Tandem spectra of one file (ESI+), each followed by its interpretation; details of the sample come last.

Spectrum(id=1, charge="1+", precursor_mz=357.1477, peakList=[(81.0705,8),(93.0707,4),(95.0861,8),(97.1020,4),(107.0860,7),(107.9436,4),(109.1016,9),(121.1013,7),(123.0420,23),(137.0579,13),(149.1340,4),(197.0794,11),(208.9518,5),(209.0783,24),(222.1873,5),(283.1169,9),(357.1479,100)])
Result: Small ions: 121.1013 C9H13+, 109.1016 C8H13+, 107.0860 C8H11+, 95.0861 C7H11+, 81.0705 C6H9+. It comes off at 849 s.

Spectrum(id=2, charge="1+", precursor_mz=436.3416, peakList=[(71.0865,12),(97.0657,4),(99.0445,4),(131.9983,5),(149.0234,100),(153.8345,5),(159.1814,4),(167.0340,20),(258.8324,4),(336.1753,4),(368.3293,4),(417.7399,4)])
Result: Ion C26H46NO4+, likely [M+NH4]+ of C26H42O4; structure open. It comes off at 886 s.
Assigned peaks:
167.0340 = C8H7O4+
149.0234 = C8H5O3+
99.0445 = C5H7O2+
97.0657 = C6H9O+
71.0865 = C5H11+
Possible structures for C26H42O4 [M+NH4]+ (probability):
Dinonyl phthalate, CCCCCCCCCOC(=O)c1ccccc1C(=O)OCCCCCCCCC, p=0.11
Octyl decyl phthalate, CCCCCCCCCCOC(=O)c1ccccc1C(=O)OCCCCCCCC, p=0.05
1-O-heptyl 2-O-undecyl benzene-1,2-dicarboxylate, CCCCCCCCCCCOC(=O)c1ccccc1C(=O)OCCCCCCC, p=0.04
bis(2-ethylheptyl) benzene-1,2-dicarboxylate, CCCCCC(CC)COC(=O)c1ccccc1C(=O)OCC(CC)CCCCC, p=0.03
not listed, p=0.77

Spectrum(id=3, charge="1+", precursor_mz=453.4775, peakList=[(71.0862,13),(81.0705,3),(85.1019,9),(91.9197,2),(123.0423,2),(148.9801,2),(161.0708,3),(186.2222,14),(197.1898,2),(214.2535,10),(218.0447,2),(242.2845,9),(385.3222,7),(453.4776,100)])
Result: Tentatively 1-dodecyl-3-hexadecylurea, CCCCCCCCCCCCCCCCNC(=O)NCCCCCCCCCCCC or a related isomer (C29H60N2O, [M+H]+). Class: Organic carbonic acids and derivatives. It comes off at 839 s.
Assigned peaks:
453.4776 = C29H61N2O+ (precursor)
242.2845 = C16H36N+
214.2535 = C14H32N+
197.1898 = C13H25O+
186.2222 = C12H28N+
85.1019 = C6H13+
81.0705 = C6H9+
71.0862 = C5H11+
Possible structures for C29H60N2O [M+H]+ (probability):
1-dodecyl-3-hexadecylurea, CCCCCCCCCCCCCCCCNC(=O)NCCCCCCCCCCCC, p=0.70
not listed, p=0.30

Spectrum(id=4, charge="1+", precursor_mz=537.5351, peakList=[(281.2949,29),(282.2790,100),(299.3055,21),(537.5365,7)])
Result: [M+H]+ of C34H68N2O2; probably N-[2-(hexadecanoylamino)ethyl]hexadecanamide, CCCCCCCCCCCCCCCC(=O)NCCNC(=O)CCCCCCCCCCCCCCC or a near isomer. It comes off at 857 s.
Assigned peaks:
537.5365 = C34H69N2O2+ (precursor)
299.3055 = C18H39N2O+
282.2790 = C18H36NO+
281.2949 = C18H37N2+
Possible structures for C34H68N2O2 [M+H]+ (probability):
N-[2-(hexadecanoylamino)ethyl]hexadecanamide, CCCCCCCCCCCCCCCC(=O)NCCNC(=O)CCCCCCCCCCCCCCC, p=0.73
2-hexyl-N-[2-(2-hexyldecanoylamino)ethyl]decanamide, CCCCCCCCC(CCCCCC)C(=O)NCCNC(=O)C(CCCCCC)CCCCCCCC, p=0.04
not listed, p=0.23

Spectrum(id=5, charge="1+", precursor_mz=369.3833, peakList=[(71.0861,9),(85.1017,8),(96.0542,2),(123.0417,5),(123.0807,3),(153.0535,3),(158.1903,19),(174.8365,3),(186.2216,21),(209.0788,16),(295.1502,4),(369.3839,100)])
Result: [M+H]+ of C23H48N2O; probably 1-decyl-3-dodecylurea, CCCCCCCCCCCCNC(=O)NCCCCCCCCCC or a near isomer. It comes off at 853 s.
Assigned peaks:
369.3839 = C23H49N2O+ (precursor)
186.2216 = C12H28N+
158.1903 = C10H24N+
123.0807 = C8H11O+
85.1017 = C6H13+
71.0861 = C5H11+
Possible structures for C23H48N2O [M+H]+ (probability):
1-decyl-3-dodecylurea, CCCCCCCCCCCCNC(=O)NCCCCCCCCCC, p=0.70
not listed, p=0.30

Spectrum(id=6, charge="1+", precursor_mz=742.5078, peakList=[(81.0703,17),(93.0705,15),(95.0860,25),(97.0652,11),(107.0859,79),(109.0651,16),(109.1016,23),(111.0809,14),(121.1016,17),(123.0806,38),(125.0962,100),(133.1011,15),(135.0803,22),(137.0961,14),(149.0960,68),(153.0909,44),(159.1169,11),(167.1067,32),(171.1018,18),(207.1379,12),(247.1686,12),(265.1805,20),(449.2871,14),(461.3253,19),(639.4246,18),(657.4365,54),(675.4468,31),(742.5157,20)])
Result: Tentatively Nigericin, COC1CC(CC2CCC(C)C(C(C)C(=O)O)O2)OC2(OC(C)(C3CCC(C)(C4OC(C5OC(O)(CO)C(C)CC5C)CC4C)O3)CC2C)C1C (C40H68O11, [M+NH4]+). It comes off at 855 s.
Assigned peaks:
742.5157 = C40H72NO11+ (precursor)
675.4468 = C39H63O9+ loss of CH9NO2
657.4365 = C39H61O8+ loss of CH11NO3
265.1805 = C16H25O3+
207.1379 = C13H19O2+
171.1018 = C9H15O3+
167.1067 = C10H15O2+
159.1169 = C12H15+
153.0909 = C9H13O2+
149.0960 = C10H13O+
137.0961 = C9H13O+
135.0803 = C9H11O+
133.1011 = C10H13+
125.0962 = C8H13O+
123.0806 = C8H11O+
121.1016 = C9H13+
111.0809 = C7H11O+
109.1016 = C8H13+
109.0651 = C7H9O+
107.0859 = C8H11+
97.0652 = C6H9O+
95.0860 = C7H11+
93.0705 = C7H9+
81.0703 = C6H9+
Possible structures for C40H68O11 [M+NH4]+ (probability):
Nigericin, COC1CC(CC2CCC(C)C(C(C)C(=O)O)O2)OC2(OC(C)(C3CCC(C)(C4OC(C5OC(O)(CO)C(C)CC5C)CC4C)O3)CC2C)C1C, p=0.53
Abierixin, COC1CC(CC(O)CCC(C)C=C(C)C(=O)O)OC2(OC(C)(C3CCC(C)(C4OC(C5OC(O)(CO)C(C)CC5C)CC4C)O3)CC2C)C1C, p=0.12
CC1CC(C)C(O)(CO)OC1C1CC(C)C(C2(C)CCC(C3(C)CC(C)C4(OC(CC5CCC(C)C(C(C)C(=O)O)O5)CC(CO)C4C)O3)O2)O1, p=0.04
not listed, p=0.31

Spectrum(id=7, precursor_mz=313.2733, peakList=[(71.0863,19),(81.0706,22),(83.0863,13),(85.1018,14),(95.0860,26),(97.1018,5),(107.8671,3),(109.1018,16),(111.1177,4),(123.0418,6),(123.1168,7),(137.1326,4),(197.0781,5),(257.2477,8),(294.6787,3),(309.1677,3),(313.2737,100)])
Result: Likely the lipid MG 16:0 (C19H38O4, [M+H-H2O]+). It comes off at 829 s.
Assigned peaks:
313.2737 = C19H37O3+ (precursor)
257.2477 = C16H33O2+ loss of C3H4O
137.1326 = C10H17+
123.1168 = C9H15+
111.1177 = C8H15+
109.1018 = C8H13+
97.1018 = C7H13+
95.0860 = C7H11+
85.1018 = C6H13+
83.0863 = C6H11+
81.0706 = C6H9+
71.0863 = C5H11+

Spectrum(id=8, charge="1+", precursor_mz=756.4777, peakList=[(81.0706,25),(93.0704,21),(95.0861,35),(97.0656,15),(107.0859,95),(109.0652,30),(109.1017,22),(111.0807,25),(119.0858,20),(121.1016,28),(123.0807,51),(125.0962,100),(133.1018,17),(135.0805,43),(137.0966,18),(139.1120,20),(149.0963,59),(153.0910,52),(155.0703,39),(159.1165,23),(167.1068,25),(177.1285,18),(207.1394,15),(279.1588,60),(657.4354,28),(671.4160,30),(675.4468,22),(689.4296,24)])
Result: Small ions: 155.0703 C8H11O3+, 149.0963 C10H13O+, 139.1120 C9H15O+, 137.0966 C9H13O+, 135.0805 C9H11O+, 133.1018 C10H13+, 125.0962 C8H13O+, 123.0807 C8H11O+, 121.1016 C9H13+, 119.0858 C9H11+, 111.0807 C7H11O+, 109.1017 C8H13+, 109.0652 C7H9O+, 107.0859 C8H11+, 95.0861 C7H11+, 93.0704 C7H9+. It comes off at 836 s.

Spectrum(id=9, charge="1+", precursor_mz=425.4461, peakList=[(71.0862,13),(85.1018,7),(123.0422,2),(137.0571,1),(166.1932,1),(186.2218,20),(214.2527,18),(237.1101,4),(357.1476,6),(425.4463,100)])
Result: [M+H]+ of C27H56N2O; probably 1-dodecyl-3-tetradecylurea, CCCCCCCCCCCCCCNC(=O)NCCCCCCCCCCCC or a near isomer. It comes off at 854 s.
Assigned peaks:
425.4463 = C27H57N2O+ (precursor)
214.2527 = C14H32N+
186.2218 = C12H28N+
85.1018 = C6H13+
71.0862 = C5H11+
Possible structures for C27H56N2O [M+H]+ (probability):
1-dodecyl-3-tetradecylurea, CCCCCCCCCCCCCCNC(=O)NCCCCCCCCCCCC, p=0.72
not listed, p=0.28

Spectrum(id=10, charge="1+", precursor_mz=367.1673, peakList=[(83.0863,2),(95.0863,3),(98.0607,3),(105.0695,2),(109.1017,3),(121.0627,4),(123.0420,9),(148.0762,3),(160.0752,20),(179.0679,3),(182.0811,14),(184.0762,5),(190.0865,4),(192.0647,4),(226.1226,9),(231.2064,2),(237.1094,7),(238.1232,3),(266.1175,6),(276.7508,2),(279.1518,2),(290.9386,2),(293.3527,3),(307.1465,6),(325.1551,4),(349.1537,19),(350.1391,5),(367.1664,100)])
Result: Neutral losses: C2H4O2 to 307.1465. Small ions: 109.1017 C8H13+, 98.0607 C5H8NO+. It comes off at 860 s.

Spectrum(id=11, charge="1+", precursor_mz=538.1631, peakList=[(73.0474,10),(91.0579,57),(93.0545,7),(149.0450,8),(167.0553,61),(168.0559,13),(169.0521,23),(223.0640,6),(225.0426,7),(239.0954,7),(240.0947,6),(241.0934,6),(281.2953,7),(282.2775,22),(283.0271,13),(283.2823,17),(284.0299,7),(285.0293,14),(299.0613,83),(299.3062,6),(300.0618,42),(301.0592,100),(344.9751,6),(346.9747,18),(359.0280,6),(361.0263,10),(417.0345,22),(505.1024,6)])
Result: Small ions: 149.0450 C5H9O5+, 93.0545 C3H9O3+. It comes off at 846 s.

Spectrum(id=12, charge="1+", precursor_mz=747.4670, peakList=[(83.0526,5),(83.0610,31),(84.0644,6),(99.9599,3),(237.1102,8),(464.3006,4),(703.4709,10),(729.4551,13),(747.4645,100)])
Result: Best ion formula, uncertain: C40H68NaO11+. Another ion of the same compound would help confirm this. It comes off at 833 s.

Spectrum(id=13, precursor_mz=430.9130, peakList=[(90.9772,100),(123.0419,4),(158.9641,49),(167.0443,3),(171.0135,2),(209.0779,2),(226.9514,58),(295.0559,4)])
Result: Probably not a sample metabolite as such: salt cluster ion, C6H6O12Na7+. It comes off at 826 s.

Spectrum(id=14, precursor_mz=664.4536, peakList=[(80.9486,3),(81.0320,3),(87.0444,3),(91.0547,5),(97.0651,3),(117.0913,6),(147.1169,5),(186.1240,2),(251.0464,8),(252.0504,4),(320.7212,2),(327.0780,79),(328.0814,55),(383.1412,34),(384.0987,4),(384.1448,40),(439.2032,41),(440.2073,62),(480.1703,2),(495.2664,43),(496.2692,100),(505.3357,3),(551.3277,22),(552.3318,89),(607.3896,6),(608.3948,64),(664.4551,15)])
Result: Small ions: 147.1169 C11H15+, 117.0913 C6H13O2+, 91.0547 C7H7+. It comes off at 832 s.

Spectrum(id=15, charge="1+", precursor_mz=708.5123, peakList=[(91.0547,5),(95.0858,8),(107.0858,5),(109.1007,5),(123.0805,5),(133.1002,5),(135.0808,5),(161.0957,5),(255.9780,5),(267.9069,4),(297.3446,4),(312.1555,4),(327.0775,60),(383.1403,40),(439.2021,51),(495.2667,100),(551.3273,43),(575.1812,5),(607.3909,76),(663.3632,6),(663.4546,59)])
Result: Small ions: 123.0805 C8H11O+, 107.0858 C8H11+, 95.0858 C7H11+. It comes off at 861 s.

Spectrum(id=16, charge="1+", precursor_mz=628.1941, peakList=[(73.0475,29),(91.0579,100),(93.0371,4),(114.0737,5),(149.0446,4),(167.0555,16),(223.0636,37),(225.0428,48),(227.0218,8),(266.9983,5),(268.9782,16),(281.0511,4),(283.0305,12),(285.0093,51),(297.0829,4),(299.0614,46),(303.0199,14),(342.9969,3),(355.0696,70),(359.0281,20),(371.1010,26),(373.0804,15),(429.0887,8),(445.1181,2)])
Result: Reads as siloxane background ion. It comes off at 857 s.

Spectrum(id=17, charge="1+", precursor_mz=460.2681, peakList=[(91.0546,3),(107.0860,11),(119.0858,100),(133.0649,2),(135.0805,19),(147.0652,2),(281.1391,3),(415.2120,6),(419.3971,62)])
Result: Small ions: 135.0805 C9H11O+, 119.0858 C9H11+, 107.0860 C8H11+. It comes off at 832 s.

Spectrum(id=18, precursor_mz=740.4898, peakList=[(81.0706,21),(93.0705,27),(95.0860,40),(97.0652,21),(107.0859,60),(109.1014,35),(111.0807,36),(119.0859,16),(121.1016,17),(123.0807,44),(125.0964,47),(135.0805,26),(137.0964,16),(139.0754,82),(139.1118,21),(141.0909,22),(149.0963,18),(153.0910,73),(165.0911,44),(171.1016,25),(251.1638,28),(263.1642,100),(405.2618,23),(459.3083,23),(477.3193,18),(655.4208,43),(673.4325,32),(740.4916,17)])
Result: Small ions: 171.1016 C9H15O3+, 149.0963 C10H13O+, 141.0909 C8H13O2+, 139.1118 C9H15O+, 137.0964 C9H13O+, 135.0805 C9H11O+, 125.0964 C8H13O+, 123.0807 C8H11O+, 121.1016 C9H13+, 119.0859 C9H11+, 111.0807 C7H11O+, 109.1014 C8H13+, 107.0859 C8H11+, 97.0652 C6H9O+, 95.0860 C7H11+, 93.0705 C7H9+. It comes off at 878 s.

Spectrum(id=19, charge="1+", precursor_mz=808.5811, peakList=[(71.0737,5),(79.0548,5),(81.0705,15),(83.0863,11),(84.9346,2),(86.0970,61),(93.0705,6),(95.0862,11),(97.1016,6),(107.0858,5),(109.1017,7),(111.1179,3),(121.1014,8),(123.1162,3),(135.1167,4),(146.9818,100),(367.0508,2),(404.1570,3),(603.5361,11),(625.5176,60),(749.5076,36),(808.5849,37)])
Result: Ion C44H84NNaO8P+, likely [M+Na]+ of C44H84NO8P; structure open. It comes off at 826 s.
Assigned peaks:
808.5849 = C44H84NNaO8P+ (precursor)
603.5361 = C39H71O4+
146.9818 = C2H5NaO4P+
121.1014 = C9H13+
109.1017 = C8H13+
107.0858 = C8H11+
97.1016 = C7H13+
95.0862 = C7H11+
93.0705 = C7H9+
86.0970 = C5H12N+
83.0863 = C6H11+
81.0705 = C6H9+
79.0548 = C6H7+

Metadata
Mass spectrometer: Q Exactive
Run type: blank
Title: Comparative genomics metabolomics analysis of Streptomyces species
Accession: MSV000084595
